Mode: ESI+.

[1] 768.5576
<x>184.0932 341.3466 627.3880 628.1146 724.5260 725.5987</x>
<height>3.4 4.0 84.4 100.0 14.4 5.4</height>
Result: Tentative composition C43H79NO8P+. Some main peaks are unassigned, so the spectrum may be mixed. RT = 21.2 min

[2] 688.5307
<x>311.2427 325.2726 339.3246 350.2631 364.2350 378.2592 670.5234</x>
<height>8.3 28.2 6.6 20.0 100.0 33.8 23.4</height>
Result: Tentative composition C38H75NO7P+. A better scan would help confirm this. RT = 21.2 min

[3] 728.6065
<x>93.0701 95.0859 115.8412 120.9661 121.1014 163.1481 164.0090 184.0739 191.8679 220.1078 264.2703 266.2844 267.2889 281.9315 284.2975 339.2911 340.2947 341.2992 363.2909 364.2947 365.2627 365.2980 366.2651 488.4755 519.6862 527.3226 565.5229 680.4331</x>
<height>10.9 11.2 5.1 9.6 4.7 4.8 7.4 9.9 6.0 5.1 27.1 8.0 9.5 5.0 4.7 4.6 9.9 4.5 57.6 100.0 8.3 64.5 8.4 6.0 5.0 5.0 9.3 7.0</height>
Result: Tentative composition C42H82NO8+. RT = 21.2 min

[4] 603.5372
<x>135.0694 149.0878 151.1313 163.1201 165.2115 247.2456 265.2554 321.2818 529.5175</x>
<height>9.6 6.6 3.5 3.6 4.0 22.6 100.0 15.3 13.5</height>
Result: The ion is C39H71O4+. A better scan would help confirm this. Some main peaks are unassigned, so the spectrum may be mixed. RT = 21.3 min

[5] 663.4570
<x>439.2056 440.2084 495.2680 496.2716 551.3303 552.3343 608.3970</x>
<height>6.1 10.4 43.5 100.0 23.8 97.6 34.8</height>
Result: Likely Tris(2,4-di-tert-butylphenyl)phosphate, CC(C)(C)c1ccc(OP(=O)(Oc2ccc(C(C)(C)C)cc2C(C)(C)C)Oc2ccc(C(C)(C)C)cc2C(C)(C)C)c(C(C)(C)C)c1 (C42H63O4P, [M+H]+). RT = 21.4 min

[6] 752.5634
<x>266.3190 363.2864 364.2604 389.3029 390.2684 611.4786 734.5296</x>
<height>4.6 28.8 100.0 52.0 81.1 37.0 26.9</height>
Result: Tentative composition C43H79NO7P+. A better scan would help confirm this. RT = 21.4 min

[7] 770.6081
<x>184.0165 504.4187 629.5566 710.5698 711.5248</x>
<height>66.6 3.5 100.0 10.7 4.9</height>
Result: Tentative composition C44H85NO7P+. A better scan would help confirm this. RT = 21.5 min

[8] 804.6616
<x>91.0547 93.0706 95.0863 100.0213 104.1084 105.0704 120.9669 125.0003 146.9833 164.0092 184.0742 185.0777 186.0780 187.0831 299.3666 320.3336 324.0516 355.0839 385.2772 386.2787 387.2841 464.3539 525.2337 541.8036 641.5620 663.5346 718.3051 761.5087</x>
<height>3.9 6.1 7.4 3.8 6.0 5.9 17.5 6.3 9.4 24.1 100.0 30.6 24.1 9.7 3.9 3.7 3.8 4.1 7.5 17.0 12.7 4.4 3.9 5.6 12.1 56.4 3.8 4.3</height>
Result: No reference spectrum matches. Formula: undetermined. Small ions: 105.0704 C8H9+, 95.0863 C7H11+, 93.0706 C7H9+. RT = 21.7 min

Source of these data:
Organism or sample type: Homo sapiens
MS platform: LTQ Orbitrap Velos
Preparation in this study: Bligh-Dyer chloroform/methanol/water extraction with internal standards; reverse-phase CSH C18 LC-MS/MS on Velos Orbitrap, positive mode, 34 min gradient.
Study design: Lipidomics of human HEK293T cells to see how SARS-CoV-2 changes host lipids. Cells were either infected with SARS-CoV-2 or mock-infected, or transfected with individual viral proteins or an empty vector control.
This injection: material: cells; treatment: viral protein N plasmid; time: 48 h; strain: HEK293T
Project: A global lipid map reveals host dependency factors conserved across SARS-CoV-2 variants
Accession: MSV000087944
